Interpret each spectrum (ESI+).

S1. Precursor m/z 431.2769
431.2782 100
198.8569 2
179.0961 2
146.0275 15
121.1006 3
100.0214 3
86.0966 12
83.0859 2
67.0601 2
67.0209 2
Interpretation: Fragments with one fitting formula: 121.1006 C9H13+, 86.0966 C5H12N+, 83.0859 C6H11+. Commonly read as 86.0966 (leucine or isoleucine immonium), though other structures fit. Formula: undetermined. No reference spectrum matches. Observed at 4.3 min.

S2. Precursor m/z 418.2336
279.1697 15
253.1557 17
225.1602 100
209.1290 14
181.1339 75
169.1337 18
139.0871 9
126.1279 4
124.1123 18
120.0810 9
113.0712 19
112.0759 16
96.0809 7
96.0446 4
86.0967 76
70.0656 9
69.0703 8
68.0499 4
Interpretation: Fragments with one fitting formula: 169.1337 C9H17N2O+, 113.0712 C5H9N2O+, 86.0967 C5H12N+. Commonly read as 86.0967 (leucine or isoleucine immonium), though other structures fit. Tentative formulas, best first: C22H32N3O5+ 0.69. Top candidate: [M+H]+ of C22H31N3O5. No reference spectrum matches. Observed at 4.3 min.

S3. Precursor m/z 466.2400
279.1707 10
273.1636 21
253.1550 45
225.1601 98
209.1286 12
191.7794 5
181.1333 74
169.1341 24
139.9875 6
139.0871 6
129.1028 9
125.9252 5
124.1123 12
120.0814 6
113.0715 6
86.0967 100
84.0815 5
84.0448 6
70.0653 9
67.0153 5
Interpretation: Fragments with one fitting formula: 169.1341 C9H17N2O+, 124.1123 C8H14N+, 86.0967 C5H12N+. Commonly read as 86.0967 (leucine or isoleucine immonium), though other structures fit. Formula: undetermined. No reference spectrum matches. Observed at 4.3 min.

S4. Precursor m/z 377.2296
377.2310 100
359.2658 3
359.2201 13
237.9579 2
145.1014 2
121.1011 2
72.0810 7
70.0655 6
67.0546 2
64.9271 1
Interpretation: Precursor loses H2O to 359.2201. Fragments with one fitting formula: 72.0810 C4H10N+, 70.0655 C4H8N+, 67.0546 C5H7+. Commonly read as 70.0655 (proline immonium), though other structures fit. Formula: undetermined. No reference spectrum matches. Observed at 4.3 min.

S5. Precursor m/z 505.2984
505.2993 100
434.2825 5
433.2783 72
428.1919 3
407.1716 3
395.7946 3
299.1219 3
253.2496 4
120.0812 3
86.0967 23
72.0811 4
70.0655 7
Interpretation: Fragments with one fitting formula: 86.0967 C5H12N+, 72.0811 C4H10N+, 70.0655 C4H8N+. Commonly read as 86.0967 (leucine or isoleucine immonium), though other structures fit. Formula: undetermined. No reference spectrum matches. Observed at 4.3 min.

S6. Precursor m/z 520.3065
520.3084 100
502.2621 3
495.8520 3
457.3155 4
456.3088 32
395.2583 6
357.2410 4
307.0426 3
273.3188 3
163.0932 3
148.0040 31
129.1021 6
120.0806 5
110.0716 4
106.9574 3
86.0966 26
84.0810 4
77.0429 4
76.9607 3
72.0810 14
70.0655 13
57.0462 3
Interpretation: Likely formula C27H47NO5S ([M+Na]+, ion C27H47NNaO5S+). Confidence 0.77. Observed at 4.3 min.
Candidates for C27H47NO5S [M+Na]+, with the chance of each: CC1CCC2(C)C(C1)CC(O)C1C2CCC2(C)C(C(C)CCC(=O)NCCS(=O)(=O)O)CCC12 (8%); CC(CCC(=O)NCCS(=O)(=O)O)C1CCC2C1(C)CCC1C3(C)CCCCC3CC(O)C12C (7%); COC1CCC2(C)C(CCC3C2CCC2(C)C(C(C)CCC(=O)NCCS(=O)(=O)O)CCC32)C1 (in silico) (7%); CC(CCCC(=O)NCCS(=O)(=O)O)C1CCC2C3CCC4CC(O)CCC4(C)C3CCC12C (in silico) (4%); CC(CC(C)C1CCC2C3CCC4CC(O)CCC4(C)C3CCC12C)C(=O)NCCS(=O)(=O)O (4%); other (70%)

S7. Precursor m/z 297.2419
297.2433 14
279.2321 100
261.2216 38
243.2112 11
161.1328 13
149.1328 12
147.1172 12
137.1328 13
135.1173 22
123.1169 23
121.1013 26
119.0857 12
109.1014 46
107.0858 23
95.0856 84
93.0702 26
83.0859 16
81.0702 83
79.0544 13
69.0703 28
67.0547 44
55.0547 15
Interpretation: Precursor loses H2O to 279.2321, 2 H2O to 261.2216, 3 H2O to 243.2112. Tentatively the lipid FA 18:1;O2 (C18H34O4, [M+H-H2O]+). Confidence 0.55. Observed at 4.3 min.

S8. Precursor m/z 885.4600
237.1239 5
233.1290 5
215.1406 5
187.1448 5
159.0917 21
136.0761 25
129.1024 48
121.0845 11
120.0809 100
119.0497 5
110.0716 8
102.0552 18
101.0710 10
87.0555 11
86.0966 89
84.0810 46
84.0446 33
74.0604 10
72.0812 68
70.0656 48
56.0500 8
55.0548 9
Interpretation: Fragments with one fitting formula: 120.0809 C8H10N+, 86.0966 C5H12N+, 72.0812 C4H10N+. Commonly read as 120.0809 (phenylalanine immonium), 86.0966 (leucine or isoleucine immonium), though other structures fit. Formula: undetermined. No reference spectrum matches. Observed at 4.3 min.

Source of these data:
Organism or sample type: Mus musculus
Acquired on: Q Exactive
Preparation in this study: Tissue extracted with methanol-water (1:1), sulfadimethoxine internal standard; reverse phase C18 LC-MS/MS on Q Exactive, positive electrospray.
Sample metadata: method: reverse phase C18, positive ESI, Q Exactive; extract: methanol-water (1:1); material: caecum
Data set: ABX 3D Mouse Plates 1-16
Accession: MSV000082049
